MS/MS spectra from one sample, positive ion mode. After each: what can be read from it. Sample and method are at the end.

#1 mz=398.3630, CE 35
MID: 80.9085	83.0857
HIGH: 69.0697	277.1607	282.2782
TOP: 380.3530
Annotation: Composition C24H48NO3+; not identified further. A better scan would help confirm this. Retention 157 s.

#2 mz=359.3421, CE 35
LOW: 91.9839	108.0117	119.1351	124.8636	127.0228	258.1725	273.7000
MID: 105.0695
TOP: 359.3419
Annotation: Ion formula probably C24H43N2+. A better scan would help confirm this. Retention 157 s.

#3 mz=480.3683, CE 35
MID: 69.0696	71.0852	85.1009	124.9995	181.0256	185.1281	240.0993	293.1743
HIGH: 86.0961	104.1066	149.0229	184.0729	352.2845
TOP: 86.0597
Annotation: Fragments with one fitting formula: 104.1066 C5H14NO+, 86.0961 C5H12N+, 86.0597 C4H8NO+, 85.1009 C6H13+, 71.0852 C5H11+, 69.0696 C5H9+. The spectrum may be mixed. Retention 158 s.

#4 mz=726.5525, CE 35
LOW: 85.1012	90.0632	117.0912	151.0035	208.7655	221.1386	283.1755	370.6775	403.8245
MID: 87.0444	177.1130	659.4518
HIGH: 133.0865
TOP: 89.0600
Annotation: Fragments with one fitting formula: 117.0912 C6H13O2+, 89.0600 C4H9O2+, 87.0444 C4H7O2+, 85.1012 C6H13+. The spectrum may be mixed. Retention 158 s.

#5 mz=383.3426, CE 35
LOW: 81.0694	130.0646 [C9H8N+]	156.0804	158.0960 [C11H12N+]	169.0881	170.0958 [C12H12N+]	184.1115 [C13H14N+ (loss of C13H29N)]	337.2033	355.2154	383.3395 [C26H43N2+ precursor]
MID: 86.0596	144.0802 [C10H10N+]	354.3150 [C25H40N+ (loss of CH3N)]
TOP: 366.3155 [C26H40N+ (loss of NH3)]
Annotation: Ion C26H43N2+, likely [M+H]+ of C26H42N2; structure open. Retention 158 s.
Chance of each structure for C26H42N2 [M+H]+: 1-pentadecyl-2,3,4,9-tetrahydro-1H-pyrido[3,4-b]indole, CCCCCCCCCCCCCCCC1NCCc2c1[nH]c1ccccc21: 0.50 | other: 0.50

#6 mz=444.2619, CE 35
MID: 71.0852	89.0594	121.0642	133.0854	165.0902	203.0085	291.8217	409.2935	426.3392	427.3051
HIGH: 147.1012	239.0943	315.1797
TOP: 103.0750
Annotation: Fragments with one fitting formula: 147.1012 C7H15O3+, 133.0854 C6H13O3+, 121.0642 C8H9O+, 103.0750 C5H11O2+, 89.0594 C4H9O2+, 71.0852 C5H11+. The spectrum may be mixed. Retention 158 s.

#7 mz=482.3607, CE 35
LOW: 71.0728	71.0854	85.1010	177.1117	227.2003	465.3781
MID: 86.0962 [C5H12N+]	89.0595	124.9995 [C2H6O4P+]	133.0856	184.0729 [C5H15NO4P+]	283.1745
HIGH: 482.3596 [C24H53NO6P+ precursor]
TOP: 104.1067 [C5H14NO+]
Annotation: Tentatively the lipid LPC O-16:0 (C24H52NO6P, [M+H]+). Retention 159 s.

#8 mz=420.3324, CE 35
LOW: 72.9468	76.0743	89.0594	93.0786	150.0259	402.3376	406.8191
MID: 149.0231
TOP: 171.1375 [C10H19O2+]
Annotation: Ion formula probably C22H46NO6+. A better scan would help confirm this. Retention 160 s.

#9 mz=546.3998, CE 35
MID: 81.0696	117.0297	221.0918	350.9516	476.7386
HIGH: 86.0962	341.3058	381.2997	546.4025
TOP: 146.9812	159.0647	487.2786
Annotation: Fragments with one fitting formula: 159.0647 C7H11O4+, 86.0962 C5H12N+, 81.0696 C6H9+. Retention 160 s.

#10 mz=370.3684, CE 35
LOW: 268.9768	282.3439	288.1904	324.3253 [C21H42NO+ (loss of C2H6O)]	351.9811
MID: 71.0852 [C5H11+]	73.0466	88.1118 [C5H14N+]	91.0571	121.0646	227.1272	285.0093	355.0703
TOP: 352.3572 [C23H46NO+ (loss of H2O)]
Annotation: Ion formula probably C23H48NO2+. Retention 160 s.

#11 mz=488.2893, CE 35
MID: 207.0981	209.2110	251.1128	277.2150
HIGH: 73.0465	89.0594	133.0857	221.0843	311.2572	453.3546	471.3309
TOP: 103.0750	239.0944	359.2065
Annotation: Fragments with one fitting formula: 133.0857 C6H13O3+, 103.0750 C5H11O2+, 89.0594 C4H9O2+. Retention 160 s.

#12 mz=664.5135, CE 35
LOW: 85.1009 [C6H13+]	114.1273 [C7H16N+]	128.1430 [C8H18N+]	135.1165	139.0750	153.1268 [C10H17O+]	157.0853 [C8H13O3+]	184.1690 [C11H22NO+]	241.1795 [C14H25O3+]	268.2628	424.3420 [C25H46NO4+]	580.4185
MID: 100.1117 [C6H14N+]
TOP: 664.5139 [C39H70NO7+ precursor]
Annotation: Tentatively CCCC1OC(=O)C(CC)C2CCC(O2)C(C)C(C(CC)C2CCC(CC(CCC)N(C)C)O2)OC(=O)C(CC)C2CCC(O2)C1C or a related isomer (C39H69NO7, [M+H]+). Class: Macrolides and analogues. Retention 161 s.
Chance of each structure for C39H69NO7 [M+H]+: CCCC1OC(=O)C(CC)C2CCC(O2)C(C)C(C(CC)C2CCC(CC(CCC)N(C)C)O2)OC(=O)C(CC)C2CCC(O2)C1C: 0.18 | other: 0.82

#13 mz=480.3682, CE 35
MID: 69.0696 [C5H9+]	71.0853 [C5H11+]	83.0853 [C6H11+]	85.1009 [C6H13+]	86.0961	89.0594	104.1067	133.0858	167.0334 [C8H7O4+]	184.0728 [C9H12O4+•]	352.2837 [C21H38NO3+ (loss of C7H12O2)]
HIGH: 293.1743 [C17H25O4+ (loss of C11H25NO)]
TOP: 86.0597	149.0229 [C8H5O3+]
Annotation: Ion formula probably C28H50NO5+. A better scan would help confirm this. Retention 161 s.

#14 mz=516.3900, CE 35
MID: 81.0696 [C6H9+]	97.1009 [C7H13+]	107.0853 [C8H11+]	125.0957 [C8H13O+]	171.1011 [C9H15O3+]	189.1114 [C9H17O4+]	366.4472	428.4825	498.3917	503.4311
HIGH: 311.2573 [C19H35O3+]
TOP: 227.1271 [C12H19O4+]	245.1379 [C12H21O5+]	481.3514 [C28H49O6+ (loss of H2O + NH3)]
Annotation: Ion formula probably C28H54NO7+. Retention 161 s.

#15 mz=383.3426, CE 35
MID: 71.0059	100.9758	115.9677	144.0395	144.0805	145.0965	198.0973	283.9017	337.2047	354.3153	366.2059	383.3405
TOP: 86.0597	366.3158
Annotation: Ion formula probably C26H43N2+. A better scan would help confirm this. Some main peaks are unassigned, so the spectrum may be mixed. Retention 161 s.

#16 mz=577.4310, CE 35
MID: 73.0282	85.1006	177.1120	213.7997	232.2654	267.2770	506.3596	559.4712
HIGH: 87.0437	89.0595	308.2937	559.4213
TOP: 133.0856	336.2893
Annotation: Losses from the precursor: H2O to 559.4213. Fragments with one fitting formula: 133.0856 C6H13O3+, 89.0595 C4H9O2+, 87.0437 C4H7O2+, 85.1006 C6H13+, 73.0282 C3H5O2+. The spectrum may be mixed. Retention 162 s.

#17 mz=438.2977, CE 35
LOW: 158.1171 [C8H16NO2+]	227.1999 [C14H27O2+]
MID: 85.1009 [C6H13+]	142.1587 [C9H20N+]	177.1119	284.2944 [C18H38NO+ (loss of C3H7O5P)]	420.2874 [C21H43NO5P+ (loss of H2O)]	438.2983 [C21H45NO6P+ precursor]
HIGH: 71.0853 [C5H11+]	133.0856	266.2837 [C18H36N+ (loss of C3H9O6P)]	421.3525
TOP: 89.0594	239.1484
Annotation: Ion formula probably C21H45NO6P+. The spectrum may be mixed. Retention 162 s.

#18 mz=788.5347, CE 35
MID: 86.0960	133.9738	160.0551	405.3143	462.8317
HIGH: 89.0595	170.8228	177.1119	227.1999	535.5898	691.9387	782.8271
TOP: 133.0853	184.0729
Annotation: Fragments with one fitting formula: 133.0853 C6H13O3+, 89.0595 C4H9O2+, 86.0960 C5H12N+. Retention 163 s.

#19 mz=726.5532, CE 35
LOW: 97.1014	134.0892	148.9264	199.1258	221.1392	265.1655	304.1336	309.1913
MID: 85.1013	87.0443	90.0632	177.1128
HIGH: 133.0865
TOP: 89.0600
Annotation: Fragments with one fitting formula: 97.1014 C7H13+, 89.0600 C4H9O2+, 87.0443 C4H7O2+, 85.1013 C6H13+. Retention 163 s.

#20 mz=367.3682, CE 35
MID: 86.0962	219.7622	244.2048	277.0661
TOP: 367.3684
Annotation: Ion formula probably C23H47N2O+. Retention 163 s.

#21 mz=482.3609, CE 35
LOW: 103.0387 [C4H7O3+]
MID: 71.0853 [C5H11+]	85.1008 [C6H13+]	86.0961 [C5H12N+]	124.9992 [C2H6O4P+]	177.1117	184.0729 [C5H15NO4P+]	227.2000 [C14H27O2+]
HIGH: 465.3785
TOP: 89.0594	104.1066 [C5H14NO+]	133.0855	283.1746	482.3607 [C24H53NO6P+ precursor]
Annotation: Ion formula probably C24H53NO6P+. The spectrum may be mixed. Retention 163 s.

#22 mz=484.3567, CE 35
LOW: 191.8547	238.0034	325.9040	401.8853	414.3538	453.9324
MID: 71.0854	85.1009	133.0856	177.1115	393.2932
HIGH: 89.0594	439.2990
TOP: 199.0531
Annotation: Losses from the precursor: C2H7N to 439.2990. Fragments with one fitting formula: 133.0856 C6H13O3+, 89.0594 C4H9O2+, 85.1009 C6H13+, 71.0854 C5H11+. The spectrum may be mixed. Retention 163 s.

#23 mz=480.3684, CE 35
MID: 69.0696 [C5H9+]	71.0853 [C5H11+]	83.0853 [C6H11+]	85.1009 [C6H13+]	86.0598	89.0595	171.1127	239.1485	293.1740 [C17H25O4+ (loss of C11H25NO)]	308.2939 [C20H38NO+ (loss of C8H12O4)]	339.2899	435.3582
HIGH: 70.0649
TOP: 149.0230 [C8H5O3+]
Annotation: Ion formula probably C28H50NO5+. A better scan would help confirm this. Retention 164 s.

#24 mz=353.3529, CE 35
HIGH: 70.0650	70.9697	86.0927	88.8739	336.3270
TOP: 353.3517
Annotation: Ion formula probably C22H45N2O+. A better scan would help confirm this. Retention 164 s.

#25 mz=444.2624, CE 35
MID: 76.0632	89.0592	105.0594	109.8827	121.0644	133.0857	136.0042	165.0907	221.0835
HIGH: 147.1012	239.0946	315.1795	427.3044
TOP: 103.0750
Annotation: Fragments with one fitting formula: 165.0907 C10H13O2+, 147.1012 C7H15O3+, 133.0857 C6H13O3+, 121.0644 C8H9O+, 103.0750 C5H11O2+, 89.0592 C4H9O2+. Retention 165 s.

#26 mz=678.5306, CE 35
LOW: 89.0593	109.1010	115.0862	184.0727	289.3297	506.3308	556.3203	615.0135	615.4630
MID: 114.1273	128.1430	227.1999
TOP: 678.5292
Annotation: Fragments with one fitting formula: 128.1430 C8H18N+, 115.0862 C5H11N2O+, 114.1273 C7H16N+, 109.1010 C8H13+, 89.0593 C4H9O2+. Retention 166 s.

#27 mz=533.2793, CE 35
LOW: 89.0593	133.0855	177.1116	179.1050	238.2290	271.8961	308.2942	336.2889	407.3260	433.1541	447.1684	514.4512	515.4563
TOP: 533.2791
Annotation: Ion formula probably C35H37N2O3+. A better scan would help confirm this. The spectrum may be mixed. Retention 166 s.

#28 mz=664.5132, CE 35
LOW: 85.1008 [C6H13+]	111.0801	114.1272 [C7H16N+]	135.1164	139.0749	153.1270	157.0853	184.1696	241.1785	268.2621	380.3525	424.3417 [C25H46NO4+]
HIGH: 100.1117 [C6H14N+]
TOP: 664.5139 [C39H70NO7+ precursor]
Annotation: Tentatively CCCC1OC(=O)C(CC)C2CCC(O2)C(C)C(C(CC)C2CCC(CC(CCC)N(C)C)O2)OC(=O)C(CC)C2CCC(O2)C1C or a related isomer (C39H69NO7, [M+H]+). Class: Macrolides and analogues. Retention 167 s.
Chance of each structure for C39H69NO7 [M+H]+: CCCC1OC(=O)C(CC)C2CCC(O2)C(C)C(C(CC)C2CCC(CC(CCC)N(C)C)O2)OC(=O)C(CC)C2CCC(O2)C1C: 0.18 | other: 0.82

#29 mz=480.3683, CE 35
MID: 71.0853 [C5H11+]	83.0853 [C6H11+]	89.0593	171.1125	223.0634	239.1487	293.1745 [C17H25O4+ (loss of C11H25NO)]	308.2946 [C20H38NO+ (loss of C8H12O4)]	336.2893 [C21H38NO2+ (loss of C7H12O3)]	339.2895 [C21H39O3+ (loss of C7H11NO2)]
HIGH: 69.0696 [C5H9+]	70.0649	435.3581
TOP: 149.0229 [C8H5O3+]
Annotation: Ion formula probably C28H50NO5+. A better scan would help confirm this. Retention 167 s.

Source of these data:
Instrument: Obitrap ID-X Tribrid
This injection: method: reversed-phase C18, positive ESI, lipidomics; run type: pooled QC; material: Bone
Dataset: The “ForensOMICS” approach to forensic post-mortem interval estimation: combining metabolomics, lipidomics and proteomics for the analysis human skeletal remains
